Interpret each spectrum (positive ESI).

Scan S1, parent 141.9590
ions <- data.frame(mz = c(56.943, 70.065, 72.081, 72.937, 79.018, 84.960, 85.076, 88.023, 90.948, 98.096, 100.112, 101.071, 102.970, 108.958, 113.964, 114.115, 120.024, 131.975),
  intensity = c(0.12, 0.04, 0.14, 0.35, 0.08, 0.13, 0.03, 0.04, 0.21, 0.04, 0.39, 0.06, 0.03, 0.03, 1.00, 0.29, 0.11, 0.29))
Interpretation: Reads as inorganic or metal-containing ion. (p = 0.80). Retention time: 4.3 min.

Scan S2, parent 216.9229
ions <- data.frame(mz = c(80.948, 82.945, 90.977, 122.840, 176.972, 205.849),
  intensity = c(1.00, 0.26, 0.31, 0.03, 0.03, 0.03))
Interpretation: Reads as salt cluster ion (C2O2ClF3Na3+). (p = 0.97). Retention time: 4.3 min.

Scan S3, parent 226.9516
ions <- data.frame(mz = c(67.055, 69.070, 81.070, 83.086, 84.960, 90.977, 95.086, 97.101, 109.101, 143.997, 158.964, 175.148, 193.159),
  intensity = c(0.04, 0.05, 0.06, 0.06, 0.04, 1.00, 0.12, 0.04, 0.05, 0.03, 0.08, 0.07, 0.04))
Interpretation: Reads as salt cluster ion (C3H3O6Na4+). (p = 0.97). Retention time: 4.2 min.

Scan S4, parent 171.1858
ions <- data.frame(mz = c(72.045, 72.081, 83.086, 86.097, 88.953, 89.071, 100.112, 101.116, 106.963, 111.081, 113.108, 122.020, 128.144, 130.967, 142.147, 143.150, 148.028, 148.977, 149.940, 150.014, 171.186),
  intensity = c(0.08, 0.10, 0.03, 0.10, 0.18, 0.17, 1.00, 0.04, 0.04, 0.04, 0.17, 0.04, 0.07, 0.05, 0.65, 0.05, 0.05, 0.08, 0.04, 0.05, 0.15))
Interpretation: Likely formula C10H22N2 ([M+H]+, ion C10H23N2+). (p = 0.88). Retention time: 4.2 min.
Candidates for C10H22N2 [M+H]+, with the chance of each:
N,N,N',N'-tetraethylethene-1,2-diamine, CCN(C=CN(CC)CC)CC, p=0.17
other, p=0.83
Peaks:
72.081 C4H10N+ (C6H13N lost)
86.097 C5H12N+ (C5H11N lost)
100.112 C6H14N+ (C4H9N lost)
113.108 C6H13N2+ (C4H10 lost)
128.144 C8H18N+ (C2H5N lost)
171.186 C10H23N2+ precursor

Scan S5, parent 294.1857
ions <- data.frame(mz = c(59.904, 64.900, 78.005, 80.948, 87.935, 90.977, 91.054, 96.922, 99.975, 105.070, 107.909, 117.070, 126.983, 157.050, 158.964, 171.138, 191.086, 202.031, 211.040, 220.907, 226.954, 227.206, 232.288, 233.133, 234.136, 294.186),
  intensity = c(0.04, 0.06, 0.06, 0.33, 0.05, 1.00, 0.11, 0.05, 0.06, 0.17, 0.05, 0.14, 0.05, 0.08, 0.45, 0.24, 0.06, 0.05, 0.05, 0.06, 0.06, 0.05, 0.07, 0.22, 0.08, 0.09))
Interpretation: Ion formula C20H24NO+; adduct and structure open. Some main peaks are unassigned, so the spectrum may be mixed. Retention time: 3.9 min.

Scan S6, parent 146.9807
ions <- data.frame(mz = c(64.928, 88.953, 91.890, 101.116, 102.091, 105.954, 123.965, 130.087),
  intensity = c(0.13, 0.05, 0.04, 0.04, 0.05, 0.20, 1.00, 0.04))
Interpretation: Reads as inorganic or metal-containing ion. (p = 0.80). Retention time: 4.3 min.

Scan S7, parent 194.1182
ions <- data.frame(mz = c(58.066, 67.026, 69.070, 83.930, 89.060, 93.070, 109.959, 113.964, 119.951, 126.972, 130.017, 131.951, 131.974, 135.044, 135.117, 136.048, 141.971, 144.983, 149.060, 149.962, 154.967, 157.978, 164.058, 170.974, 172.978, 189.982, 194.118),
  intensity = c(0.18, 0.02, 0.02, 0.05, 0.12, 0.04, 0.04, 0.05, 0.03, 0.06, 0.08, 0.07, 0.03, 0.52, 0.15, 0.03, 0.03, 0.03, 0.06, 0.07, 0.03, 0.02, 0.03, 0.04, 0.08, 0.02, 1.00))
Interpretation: Best ion formula, uncertain: C11H16NO2+. (p = 0.66). Retention time: 4.1 min.
Candidates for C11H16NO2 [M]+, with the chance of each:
(3-carboxyphenyl)methyl-trimethylazanium, C[N+](C)(C)Cc1cccc(C(=O)O)c1, p=0.47
(4-carboxyphenyl)methyl-trimethylazanium, C[N+](C)(C)Cc1ccc(C(=O)O)cc1, p=0.05
other, p=0.48
Peaks:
58.066 C3H8N+
69.070 C5H9+
93.070 C7H9+
135.044 C8H7O2+ (C3H9N lost)
135.117 C10H15+ (CHNO2 lost)
149.060 C9H9O2+ (C2H7N lost)
194.118 C11H16NO2+ precursor

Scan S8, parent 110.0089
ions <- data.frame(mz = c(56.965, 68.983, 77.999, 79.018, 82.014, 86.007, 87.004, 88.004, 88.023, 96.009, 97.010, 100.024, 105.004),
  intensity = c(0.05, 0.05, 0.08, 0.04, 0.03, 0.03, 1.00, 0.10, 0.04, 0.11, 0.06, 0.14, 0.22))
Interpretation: Reads as magnesium adduct ion (MgC3H4NO2+). (p = 0.94). Retention time: 4.2 min.

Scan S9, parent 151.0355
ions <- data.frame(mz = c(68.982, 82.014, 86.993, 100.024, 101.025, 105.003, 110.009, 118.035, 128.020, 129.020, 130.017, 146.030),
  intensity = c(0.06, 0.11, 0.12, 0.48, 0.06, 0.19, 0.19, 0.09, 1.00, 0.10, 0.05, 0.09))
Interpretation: Reads as magnesium adduct ion (MgC5H7N2O2+). (p = 0.79). Retention time: 4.2 min.

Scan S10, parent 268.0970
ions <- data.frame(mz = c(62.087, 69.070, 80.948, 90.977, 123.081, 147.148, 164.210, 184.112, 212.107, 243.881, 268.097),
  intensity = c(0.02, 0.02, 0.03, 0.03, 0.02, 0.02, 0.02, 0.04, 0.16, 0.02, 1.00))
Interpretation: [M+H-H2O]+ of C16H15NO4; best candidate, uncertain: Coumarin 343, O=C(O)c1cc2cc3c4c(c2oc1=O)CCCN4CCC3. (p = 0.51). Retention time: 4.3 min.
Candidates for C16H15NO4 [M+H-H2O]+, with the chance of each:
Coumarin 343, O=C(O)c1cc2cc3c4c(c2oc1=O)CCCN4CCC3, p=0.51
other, p=0.49
Peaks:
184.112 C13H14N+ (C3O3 lost)
212.107 C14H14NO+ (C2O2 lost)
268.097 C16H14NO3+ precursor

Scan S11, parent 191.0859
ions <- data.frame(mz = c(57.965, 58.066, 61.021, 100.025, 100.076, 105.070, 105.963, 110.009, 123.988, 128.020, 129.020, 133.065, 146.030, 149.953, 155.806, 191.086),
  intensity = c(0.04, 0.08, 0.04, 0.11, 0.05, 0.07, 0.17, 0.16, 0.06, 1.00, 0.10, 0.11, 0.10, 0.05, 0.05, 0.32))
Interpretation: Best ion formula, uncertain: C15H11+. May be an in-source fragment. Some main peaks are unassigned, so the spectrum may be mixed. Retention time: 3.8 min.

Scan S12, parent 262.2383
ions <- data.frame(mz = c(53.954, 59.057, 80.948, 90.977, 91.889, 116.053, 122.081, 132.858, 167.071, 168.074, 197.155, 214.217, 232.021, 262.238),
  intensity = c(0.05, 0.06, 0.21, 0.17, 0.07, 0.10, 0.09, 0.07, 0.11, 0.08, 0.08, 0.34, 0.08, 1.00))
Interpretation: Best ion formula, uncertain: C14H32NO3+. Retention time: 3.8 min.

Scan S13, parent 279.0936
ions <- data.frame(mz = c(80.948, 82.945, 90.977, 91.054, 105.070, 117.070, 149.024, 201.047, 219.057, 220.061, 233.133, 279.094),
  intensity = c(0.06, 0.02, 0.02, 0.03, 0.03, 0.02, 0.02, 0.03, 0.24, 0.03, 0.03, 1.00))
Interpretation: Best ion formula, uncertain: C18H16OP+. Retention time: 4.2 min.

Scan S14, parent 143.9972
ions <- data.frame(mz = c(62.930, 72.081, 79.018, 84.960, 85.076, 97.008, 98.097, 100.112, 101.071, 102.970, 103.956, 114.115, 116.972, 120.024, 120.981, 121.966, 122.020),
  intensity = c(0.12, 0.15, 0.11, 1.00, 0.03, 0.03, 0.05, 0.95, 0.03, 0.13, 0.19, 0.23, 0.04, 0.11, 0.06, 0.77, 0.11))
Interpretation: Low-mass fragments fit 79.018 C5H3O+. Retention time: 3.9 min.

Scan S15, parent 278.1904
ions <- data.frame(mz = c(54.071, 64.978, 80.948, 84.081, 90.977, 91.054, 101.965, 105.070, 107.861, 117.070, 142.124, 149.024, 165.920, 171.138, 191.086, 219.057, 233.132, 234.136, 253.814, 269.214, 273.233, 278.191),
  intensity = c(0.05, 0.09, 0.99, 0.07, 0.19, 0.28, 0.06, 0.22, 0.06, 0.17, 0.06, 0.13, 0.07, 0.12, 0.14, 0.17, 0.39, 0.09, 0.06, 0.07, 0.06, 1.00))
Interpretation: Ion formula C20H24N+; adduct and structure open. Retention time: 4.3 min.

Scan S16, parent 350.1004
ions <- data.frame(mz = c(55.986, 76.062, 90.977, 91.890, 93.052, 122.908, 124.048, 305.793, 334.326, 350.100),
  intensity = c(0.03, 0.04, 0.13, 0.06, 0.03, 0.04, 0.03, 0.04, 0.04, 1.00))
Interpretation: Ion formula C18H17NNaO5+; adduct and structure open. This ion alone may not settle the call. Retention time: 3.9 min.

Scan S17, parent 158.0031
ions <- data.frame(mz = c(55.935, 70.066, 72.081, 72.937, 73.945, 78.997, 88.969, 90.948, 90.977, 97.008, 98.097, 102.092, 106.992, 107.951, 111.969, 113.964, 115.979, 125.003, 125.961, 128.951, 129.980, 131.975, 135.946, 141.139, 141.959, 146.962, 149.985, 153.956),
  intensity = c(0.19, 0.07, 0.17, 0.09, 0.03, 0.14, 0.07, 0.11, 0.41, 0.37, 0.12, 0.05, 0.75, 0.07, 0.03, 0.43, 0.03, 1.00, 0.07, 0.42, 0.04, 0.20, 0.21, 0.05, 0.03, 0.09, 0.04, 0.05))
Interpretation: Reads as inorganic or metal-containing ion. This scan alone may not settle the call. (p = 0.78). Retention time: 3.8 min.

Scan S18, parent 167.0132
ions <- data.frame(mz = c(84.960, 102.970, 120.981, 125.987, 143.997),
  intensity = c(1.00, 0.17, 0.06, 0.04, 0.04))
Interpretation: Reads as inorganic or metal-containing ion. (p = 0.80). Retention time: 3.8 min.

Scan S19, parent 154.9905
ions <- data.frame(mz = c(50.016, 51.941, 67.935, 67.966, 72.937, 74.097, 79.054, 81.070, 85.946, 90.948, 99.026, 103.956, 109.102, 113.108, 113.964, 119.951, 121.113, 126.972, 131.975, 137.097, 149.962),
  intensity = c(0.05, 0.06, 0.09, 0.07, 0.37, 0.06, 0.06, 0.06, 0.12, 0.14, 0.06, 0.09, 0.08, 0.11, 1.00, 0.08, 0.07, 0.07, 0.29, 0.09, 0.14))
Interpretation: Reads as inorganic or metal-containing ion. (p = 0.80). Retention time: 4.1 min.

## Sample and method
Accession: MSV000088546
